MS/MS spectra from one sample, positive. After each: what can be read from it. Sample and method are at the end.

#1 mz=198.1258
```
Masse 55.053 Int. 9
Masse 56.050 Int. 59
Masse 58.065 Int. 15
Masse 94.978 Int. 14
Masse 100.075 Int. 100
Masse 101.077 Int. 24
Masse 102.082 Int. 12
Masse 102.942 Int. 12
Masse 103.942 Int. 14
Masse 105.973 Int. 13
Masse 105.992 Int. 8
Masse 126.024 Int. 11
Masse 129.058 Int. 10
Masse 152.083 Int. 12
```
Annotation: Fragments with one fitting formula: 58.065 C3H8N+, 56.050 C3H6N+, 55.053 C4H7+. It comes off at 0.8 min.

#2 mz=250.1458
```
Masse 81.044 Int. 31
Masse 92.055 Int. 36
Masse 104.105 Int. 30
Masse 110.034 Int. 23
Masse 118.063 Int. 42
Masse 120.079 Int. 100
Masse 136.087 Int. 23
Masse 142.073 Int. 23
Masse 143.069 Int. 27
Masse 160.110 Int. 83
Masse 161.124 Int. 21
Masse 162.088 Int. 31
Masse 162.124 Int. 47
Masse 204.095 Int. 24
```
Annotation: Fragments with one fitting formula: 104.105 C5H14NO+. Tentative formulas, best first: C11H24NO3S+ (score 0.28, explains 56%). It comes off at 0.7 min.

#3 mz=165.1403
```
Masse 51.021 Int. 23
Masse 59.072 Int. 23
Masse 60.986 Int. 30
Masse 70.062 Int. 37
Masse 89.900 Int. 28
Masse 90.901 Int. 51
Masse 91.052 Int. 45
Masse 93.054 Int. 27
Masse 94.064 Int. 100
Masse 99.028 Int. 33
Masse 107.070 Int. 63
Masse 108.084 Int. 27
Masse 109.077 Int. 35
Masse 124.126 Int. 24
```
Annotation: Fragments with one fitting formula: 109.077 C6H9N2+. It comes off at 0.8 min.

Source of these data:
Source given for the study: Marine sponges, algae and tunicates
Study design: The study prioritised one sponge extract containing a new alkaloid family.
Extract: n-BuOH partition of EtOH extract
Material: marine sponge n-BuOH extract
Method: UPLC-QTOF MS/MS, Agilent 6545
Data set: Marine Specimens Lab
